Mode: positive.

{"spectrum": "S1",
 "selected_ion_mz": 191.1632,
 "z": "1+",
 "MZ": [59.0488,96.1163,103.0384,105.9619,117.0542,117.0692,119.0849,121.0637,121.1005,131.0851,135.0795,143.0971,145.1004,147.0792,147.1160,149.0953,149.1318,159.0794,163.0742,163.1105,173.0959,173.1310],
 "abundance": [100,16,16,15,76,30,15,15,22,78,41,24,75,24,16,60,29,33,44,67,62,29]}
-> The ion is C10H23O3+. Another ion of the same compound would help confirm this. tR 9.9 min.

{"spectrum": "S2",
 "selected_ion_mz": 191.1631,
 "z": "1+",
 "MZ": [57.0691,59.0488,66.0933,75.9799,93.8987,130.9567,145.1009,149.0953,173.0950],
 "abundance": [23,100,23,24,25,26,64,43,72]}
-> Likely formula C10H22O3 ([M+H]+, ion C10H23O3+). tR 9.9 min.

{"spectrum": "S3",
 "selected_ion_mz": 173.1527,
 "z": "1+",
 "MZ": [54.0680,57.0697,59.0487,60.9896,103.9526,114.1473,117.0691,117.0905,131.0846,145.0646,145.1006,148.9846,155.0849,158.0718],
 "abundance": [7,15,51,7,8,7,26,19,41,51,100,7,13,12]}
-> The ion is C10H21O2+. tR 9.9 min.

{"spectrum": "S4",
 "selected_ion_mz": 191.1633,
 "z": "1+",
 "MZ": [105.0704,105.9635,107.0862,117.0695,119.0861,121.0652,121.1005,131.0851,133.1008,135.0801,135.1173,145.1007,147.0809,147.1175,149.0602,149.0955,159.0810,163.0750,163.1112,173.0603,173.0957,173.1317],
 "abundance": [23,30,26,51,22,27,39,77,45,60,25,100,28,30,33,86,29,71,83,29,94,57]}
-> The ion is C10H23O3+. Another ion of the same compound would help confirm this. tR 10.1 min.

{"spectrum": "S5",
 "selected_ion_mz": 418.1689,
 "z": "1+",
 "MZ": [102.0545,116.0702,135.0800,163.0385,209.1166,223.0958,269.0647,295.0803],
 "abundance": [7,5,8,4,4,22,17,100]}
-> The ion is C18H28NO10+. Another ion of the same compound would help confirm this. Much of the strong signal is not assigned to this ion. tR 10.1 min.

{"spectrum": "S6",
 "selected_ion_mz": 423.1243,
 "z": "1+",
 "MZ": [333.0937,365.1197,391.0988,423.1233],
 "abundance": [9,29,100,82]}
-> Likely formula C18H24O10 ([M+Na]+, ion C18H24NaO10+). Likely class: Benzene and substituted derivatives. (p = 0.84). tR 10.1 min.
Structure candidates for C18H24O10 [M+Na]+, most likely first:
  COC(=O)C1=C(O)C(C(=O)OC)C2(O)C(C(=O)OC)C(C)CC1C2C(=O)OC: 0.25
  other: 0.75
Fragment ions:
  423.1233 = precursor
  391.0988 = C17H20NaO9+
  365.1197 = C16H22NaO8+
  333.0937 = C15H18NaO7+

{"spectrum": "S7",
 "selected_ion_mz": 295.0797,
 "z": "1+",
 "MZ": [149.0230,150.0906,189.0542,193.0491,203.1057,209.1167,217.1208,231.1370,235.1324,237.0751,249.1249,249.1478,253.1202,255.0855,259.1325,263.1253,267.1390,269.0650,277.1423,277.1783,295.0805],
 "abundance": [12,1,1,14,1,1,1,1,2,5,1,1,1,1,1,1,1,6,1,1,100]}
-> Neutral losses: C6H10O4 to 149.0230. Tentative formulas, best first: C14H15O7+ 0.84. The first would be C14H14O7 as [M+H]+. Under C14H15O7+: fragment formulas: 269.0650 C12H13O7+, 237.0751 C12H13O5+, 193.0491 C10H9O4+, 189.0542 C11H9O3+, 149.0230 C8H5O3+. tR 10.1 min.

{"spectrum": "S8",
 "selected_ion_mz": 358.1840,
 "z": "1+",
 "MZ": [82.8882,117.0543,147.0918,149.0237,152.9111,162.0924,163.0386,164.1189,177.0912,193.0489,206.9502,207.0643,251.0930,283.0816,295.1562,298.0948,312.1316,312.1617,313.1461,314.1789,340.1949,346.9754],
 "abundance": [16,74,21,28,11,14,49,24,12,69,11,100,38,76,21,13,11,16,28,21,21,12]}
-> Likely formula C17H24O7 ([M+NH4]+, ion C17H28NO7+). tR 10.2 min.

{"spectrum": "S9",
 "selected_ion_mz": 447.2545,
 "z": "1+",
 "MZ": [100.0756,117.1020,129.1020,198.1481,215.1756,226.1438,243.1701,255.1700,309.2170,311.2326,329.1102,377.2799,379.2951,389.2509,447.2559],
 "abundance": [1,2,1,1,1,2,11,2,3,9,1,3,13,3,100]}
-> By mass alone: 129.1020 C6H13N2O+, 117.1020 C5H13N2O+. tR 10.3 min.

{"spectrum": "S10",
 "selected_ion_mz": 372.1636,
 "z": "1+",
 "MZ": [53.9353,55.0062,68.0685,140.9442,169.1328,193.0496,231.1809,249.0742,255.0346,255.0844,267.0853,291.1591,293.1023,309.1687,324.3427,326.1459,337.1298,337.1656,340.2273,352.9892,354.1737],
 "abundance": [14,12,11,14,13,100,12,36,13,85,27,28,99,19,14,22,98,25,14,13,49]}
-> Ion formula probably C17H26NO8+. This scan alone may not settle the call. tR 10.3 min.

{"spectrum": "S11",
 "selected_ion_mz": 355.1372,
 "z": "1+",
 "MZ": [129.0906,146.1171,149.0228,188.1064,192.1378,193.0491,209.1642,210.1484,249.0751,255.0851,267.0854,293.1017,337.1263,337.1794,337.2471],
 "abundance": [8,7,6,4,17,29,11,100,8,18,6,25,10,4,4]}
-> The ion is C17H23O8+. Another ion of the same compound would help confirm this. tR 10.3 min.

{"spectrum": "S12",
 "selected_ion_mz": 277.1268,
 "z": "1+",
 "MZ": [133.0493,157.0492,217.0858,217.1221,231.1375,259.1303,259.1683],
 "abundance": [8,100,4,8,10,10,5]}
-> [M+H]+ of C12H20O7; probably Triethyl citrate, CCOC(=O)CC(O)(CC(=O)OCC)C(=O)OCC or a near isomer. (p = 0.78). tR 10.4 min.
Structure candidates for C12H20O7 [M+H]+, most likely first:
  Triethyl citrate, CCOC(=O)CC(O)(CC(=O)OCC)C(=O)OCC: 0.44
  diethyl 3-hydroxy-3-(2-methoxyacetyl)pentanedioate, CCOC(=O)CC(O)(CC(=O)OCC)C(=O)COC: 0.03
  other: 0.53
Fragment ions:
  157.0492 = C7H9O4+
  133.0493 = C5H9O4+

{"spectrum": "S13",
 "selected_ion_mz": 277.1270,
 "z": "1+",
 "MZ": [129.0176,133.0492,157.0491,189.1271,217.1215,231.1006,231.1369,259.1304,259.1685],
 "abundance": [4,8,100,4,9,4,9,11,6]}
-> [M+H]+ of C12H20O7; probably Triethyl citrate, CCOC(=O)CC(O)(CC(=O)OCC)C(=O)OCC or a near isomer. (p = 0.78). tR 10.4 min.
Structure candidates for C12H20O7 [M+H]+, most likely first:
  Triethyl citrate, CCOC(=O)CC(O)(CC(=O)OCC)C(=O)OCC: 0.45
  diethyl 3-hydroxy-3-(2-methoxyacetyl)pentanedioate, CCOC(=O)CC(O)(CC(=O)OCC)C(=O)COC: 0.03
  other: 0.52
Fragment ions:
  157.0491 = C7H9O4+
  133.0492 = C5H9O4+
  129.0176 = C5H5O4+

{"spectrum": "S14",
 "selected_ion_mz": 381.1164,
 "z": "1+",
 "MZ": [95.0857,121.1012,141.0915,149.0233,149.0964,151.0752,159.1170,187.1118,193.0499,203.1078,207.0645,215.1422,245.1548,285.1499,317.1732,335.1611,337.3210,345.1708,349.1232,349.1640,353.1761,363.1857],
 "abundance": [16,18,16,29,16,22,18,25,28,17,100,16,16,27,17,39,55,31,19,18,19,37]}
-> Ion formula probably C18H21O9+. (p = 0.59). tR 10.4 min.
Fragment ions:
  215.1422 = C15H19O+
  207.0645 = C11H11O4+
  193.0499 = C10H9O4+
  187.1118 = C13H15O+
  159.1170 = C12H15+
  151.0752 = C9H11O2+
  149.0964 = C10H13O+
  149.0233 = C8H5O3+
  141.0915 = C8H13O2+
  121.1012 = C9H13+
  95.0857 = C7H11+

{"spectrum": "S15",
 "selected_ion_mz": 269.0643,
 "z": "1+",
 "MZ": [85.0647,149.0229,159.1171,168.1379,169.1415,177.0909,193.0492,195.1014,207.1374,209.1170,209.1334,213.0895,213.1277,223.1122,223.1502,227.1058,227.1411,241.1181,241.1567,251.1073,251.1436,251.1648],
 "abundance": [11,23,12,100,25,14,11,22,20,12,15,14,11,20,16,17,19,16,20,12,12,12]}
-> The ion is C12H13O7+. This scan alone may not settle the call. tR 10.4 min.

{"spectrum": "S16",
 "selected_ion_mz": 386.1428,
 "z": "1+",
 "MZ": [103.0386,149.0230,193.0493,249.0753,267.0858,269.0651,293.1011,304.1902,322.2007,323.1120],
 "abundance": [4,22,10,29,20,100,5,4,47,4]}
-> Likely formula C17H20O9 ([M+NH4]+, ion C17H24NO9+). Likely class: Benzene and substituted derivatives. (p = 0.77). tR 10.4 min.
Fragment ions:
  323.1120 = C16H19O7+
  293.1011 = C15H17O6+
  269.0651 = C12H13O7+
  267.0858 = C13H15O6+
  249.0753 = C13H13O5+
  193.0493 = C10H9O4+
  149.0230 = C8H5O3+
  103.0386 = C4H7O3+

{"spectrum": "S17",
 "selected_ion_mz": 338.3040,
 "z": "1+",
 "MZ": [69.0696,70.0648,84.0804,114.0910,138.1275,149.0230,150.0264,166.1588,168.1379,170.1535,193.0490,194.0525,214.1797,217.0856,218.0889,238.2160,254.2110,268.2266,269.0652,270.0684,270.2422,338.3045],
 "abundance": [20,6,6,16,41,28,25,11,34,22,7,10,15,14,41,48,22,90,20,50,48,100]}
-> Likely formula C21H39NO2 ([M+H]+, ion C21H40NO2+). (p = 0.74). tR 10.5 min.
Fragment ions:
  338.3045 = precursor
  270.2422 = C16H32NO2+
  268.2266 = C16H30NO2+
  254.2110 = C15H28NO2+
  238.2160 = C15H28NO+
  214.1797 = C12H24NO2+
  170.1535 = C10H20NO+
  168.1379 = C10H18NO+
  166.1588 = C11H20N+
  138.1275 = C9H16N+
  114.0910 = C6H12NO+
  84.0804 = C5H10N+
  70.0648 = C4H8N+
  69.0696 = C5H9+

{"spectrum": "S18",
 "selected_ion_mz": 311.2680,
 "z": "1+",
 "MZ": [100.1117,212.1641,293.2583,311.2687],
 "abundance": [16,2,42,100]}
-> [M+H]+ of C18H34N2O2; best candidate, uncertain: 1,8-diazacycloicosane-9,20-dione, O=C1CCCCCCCCCCC(=O)NCCCCCCN1. (p = 0.52). tR 10.6 min.
Structure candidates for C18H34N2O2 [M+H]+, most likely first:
  1,8-diazacycloicosane-9,20-dione, O=C1CCCCCCCCCCC(=O)NCCCCCCN1: 0.52
  other: 0.48
Fragment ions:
  311.2687 = precursor
  293.2583 = C18H33N2O+
  212.1641 = C12H22NO2+
  100.1117 = C6H14N+

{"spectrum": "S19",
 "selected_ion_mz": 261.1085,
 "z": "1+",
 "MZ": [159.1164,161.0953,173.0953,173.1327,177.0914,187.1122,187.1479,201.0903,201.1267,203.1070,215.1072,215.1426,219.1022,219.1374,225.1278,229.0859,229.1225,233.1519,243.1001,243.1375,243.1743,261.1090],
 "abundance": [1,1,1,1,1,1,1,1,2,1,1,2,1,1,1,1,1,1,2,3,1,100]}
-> Ion formula probably C13H18NaO4+. This scan alone may not settle the call. tR 10.7 min.

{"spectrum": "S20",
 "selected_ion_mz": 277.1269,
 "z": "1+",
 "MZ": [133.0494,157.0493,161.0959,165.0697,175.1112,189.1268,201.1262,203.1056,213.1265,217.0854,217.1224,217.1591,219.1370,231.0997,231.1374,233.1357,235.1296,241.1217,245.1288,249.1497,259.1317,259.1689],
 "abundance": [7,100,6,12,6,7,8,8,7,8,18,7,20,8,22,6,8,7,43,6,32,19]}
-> [M+H]+ of C12H20O7; probably Triethyl citrate, CCOC(=O)CC(O)(CC(=O)OCC)C(=O)OCC or a near isomer. tR 10.7 min.

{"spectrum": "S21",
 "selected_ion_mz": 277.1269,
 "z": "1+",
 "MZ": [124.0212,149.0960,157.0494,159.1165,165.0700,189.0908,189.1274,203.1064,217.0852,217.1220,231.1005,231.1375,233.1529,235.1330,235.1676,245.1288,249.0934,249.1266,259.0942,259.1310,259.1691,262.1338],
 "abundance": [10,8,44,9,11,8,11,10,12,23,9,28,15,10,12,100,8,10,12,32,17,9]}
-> The ion is C12H21O7+. This scan alone may not settle the call. tR 10.8 min.

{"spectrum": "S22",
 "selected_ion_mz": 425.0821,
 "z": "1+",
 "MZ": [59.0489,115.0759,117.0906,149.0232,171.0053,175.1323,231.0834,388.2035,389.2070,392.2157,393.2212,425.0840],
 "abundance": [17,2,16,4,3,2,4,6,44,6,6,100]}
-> Ion formula probably C20H18NaO9+. tR 10.9 min.

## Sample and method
Source given for the study: environmental samples
MS platform: LTQ Orbitrap Elite
Study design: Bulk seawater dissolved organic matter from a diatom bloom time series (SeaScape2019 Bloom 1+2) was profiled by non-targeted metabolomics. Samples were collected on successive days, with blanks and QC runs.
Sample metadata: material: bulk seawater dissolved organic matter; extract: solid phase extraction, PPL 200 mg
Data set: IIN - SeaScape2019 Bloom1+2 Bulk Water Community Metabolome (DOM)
Keywords: Exometabolome, DOM, non-targeted Metabolomics, Ocean Community Metabolome
